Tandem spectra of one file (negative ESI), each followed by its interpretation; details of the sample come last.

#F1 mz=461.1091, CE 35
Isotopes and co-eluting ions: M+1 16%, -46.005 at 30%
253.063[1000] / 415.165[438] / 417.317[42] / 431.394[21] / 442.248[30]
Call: Tentative composition C22H21O11-. A better scan would help confirm this. Much of the strong signal is not assigned to this ion. RT = 40.9 min

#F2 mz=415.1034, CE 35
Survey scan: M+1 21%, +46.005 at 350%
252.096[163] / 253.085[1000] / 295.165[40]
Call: Tentative composition C21H19O9-. A better scan would help confirm this. Confidence 0.75. RT = 41.0 min.
Fragment ions: 253.085 C16H13O3- (C5H6O6 lost)

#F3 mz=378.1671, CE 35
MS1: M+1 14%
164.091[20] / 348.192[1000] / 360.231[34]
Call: Tentative composition C18H24N3O6-. Much of the strong signal is not assigned to this ion. RT = 39.8 min

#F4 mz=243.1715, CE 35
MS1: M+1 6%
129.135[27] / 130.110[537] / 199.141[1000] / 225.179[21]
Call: Tentative composition C12H23N2O3-. A better scan would help confirm this. Much of the strong signal is not assigned to this ion. RT = 36.2 min

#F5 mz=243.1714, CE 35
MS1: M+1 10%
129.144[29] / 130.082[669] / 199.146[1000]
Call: Tentative composition C12H23N2O3-. Confidence 0.71. RT = 36.3 min.
Chance of each structure for C12H24N2O3 [M-H]-: N-(6-aminohexanoyl)-6-aminohexanoic acid, NCCCCCC(=O)NCCCCCC(=O)O 0.14; other 0.86
Fragment ions: 199.146 C10H19N2O2- (C2H4O lost)

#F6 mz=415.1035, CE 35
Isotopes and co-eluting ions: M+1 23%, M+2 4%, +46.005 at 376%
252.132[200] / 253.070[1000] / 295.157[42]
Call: Tentative composition C21H19O9-. A better scan would help confirm this. Confidence 0.75. RT = 41.0 min.
Fragment ions: 253.070 C12H13O6- (C9H6O3 lost)

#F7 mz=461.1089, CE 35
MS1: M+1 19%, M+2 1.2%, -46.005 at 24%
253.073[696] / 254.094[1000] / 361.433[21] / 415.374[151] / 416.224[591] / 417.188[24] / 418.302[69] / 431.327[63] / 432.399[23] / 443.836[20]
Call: Tentative composition C22H21O11-. Confidence 0.71. RT = 41.1 min.
Fragment ions: 253.073 C12H13O6-

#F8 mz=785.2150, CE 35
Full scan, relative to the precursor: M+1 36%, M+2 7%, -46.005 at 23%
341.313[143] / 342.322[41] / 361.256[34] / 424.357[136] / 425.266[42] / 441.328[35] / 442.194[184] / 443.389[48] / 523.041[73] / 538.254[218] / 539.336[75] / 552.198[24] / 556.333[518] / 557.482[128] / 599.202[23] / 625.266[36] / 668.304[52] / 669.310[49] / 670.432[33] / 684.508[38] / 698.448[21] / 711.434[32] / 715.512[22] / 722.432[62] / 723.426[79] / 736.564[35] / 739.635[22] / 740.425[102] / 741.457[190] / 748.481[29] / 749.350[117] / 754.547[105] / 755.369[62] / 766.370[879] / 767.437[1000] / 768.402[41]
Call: Tentative composition C34H41O21-. Much of the strong signal is not assigned to this ion. RT = 38.7 min

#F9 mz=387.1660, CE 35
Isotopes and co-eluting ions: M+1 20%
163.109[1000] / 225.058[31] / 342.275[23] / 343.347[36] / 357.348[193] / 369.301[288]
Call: Tentative composition C18H27O9-. Much of the strong signal is not assigned to this ion. RT = 36.3 min

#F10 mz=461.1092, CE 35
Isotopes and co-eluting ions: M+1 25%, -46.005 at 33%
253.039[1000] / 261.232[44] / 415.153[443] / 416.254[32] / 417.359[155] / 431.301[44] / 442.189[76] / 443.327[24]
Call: Tentative composition C22H21O11-. Much of the strong signal is not assigned to this ion. RT = 40.9 min

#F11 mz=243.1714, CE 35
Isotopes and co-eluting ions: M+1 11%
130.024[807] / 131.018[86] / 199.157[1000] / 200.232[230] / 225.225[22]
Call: Tentative composition C12H23N2O3-. A better scan would help confirm this. Much of the strong signal is not assigned to this ion. RT = 36.4 min

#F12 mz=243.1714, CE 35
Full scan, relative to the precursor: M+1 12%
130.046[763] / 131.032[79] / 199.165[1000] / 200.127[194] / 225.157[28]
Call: Tentative composition C12H23N2O3-. A better scan would help confirm this. Much of the strong signal is not assigned to this ion. RT = 36.5 min

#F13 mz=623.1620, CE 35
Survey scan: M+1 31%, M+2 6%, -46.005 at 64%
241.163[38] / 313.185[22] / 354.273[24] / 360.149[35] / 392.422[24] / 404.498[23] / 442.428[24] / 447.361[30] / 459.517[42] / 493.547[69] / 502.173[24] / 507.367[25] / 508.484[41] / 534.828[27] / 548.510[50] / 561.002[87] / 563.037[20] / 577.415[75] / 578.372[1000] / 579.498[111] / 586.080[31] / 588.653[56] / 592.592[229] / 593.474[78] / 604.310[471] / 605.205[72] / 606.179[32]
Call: Tentative composition C28H31O16-. Much of the strong signal is not assigned to this ion. RT = 39.9 min

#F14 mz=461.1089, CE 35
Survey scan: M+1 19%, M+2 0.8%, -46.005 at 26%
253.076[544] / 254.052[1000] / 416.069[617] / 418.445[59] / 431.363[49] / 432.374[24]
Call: Tentative composition C22H21O11-. A better scan would help confirm this. Much of the strong signal is not assigned to this ion. RT = 41.1 min

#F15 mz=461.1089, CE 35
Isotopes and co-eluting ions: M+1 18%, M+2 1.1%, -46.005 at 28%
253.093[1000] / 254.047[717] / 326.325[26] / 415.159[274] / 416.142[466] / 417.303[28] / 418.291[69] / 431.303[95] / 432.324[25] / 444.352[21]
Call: Tentative composition C22H21O11-. A better scan would help confirm this. Much of the strong signal is not assigned to this ion. RT = 41.1 min

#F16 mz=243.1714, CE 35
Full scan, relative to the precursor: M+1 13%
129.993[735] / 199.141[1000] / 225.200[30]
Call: Tentative composition C12H23N2O3-. A better scan would help confirm this. Much of the strong signal is not assigned to this ion. RT = 36.3 min

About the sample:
Listed for the study as a whole: food metagenome, blank sample
Instrument: LTQ-FT (Thermo Fisher Scientific)
This injection: organism: food metagenome; food: Natto
Dataset: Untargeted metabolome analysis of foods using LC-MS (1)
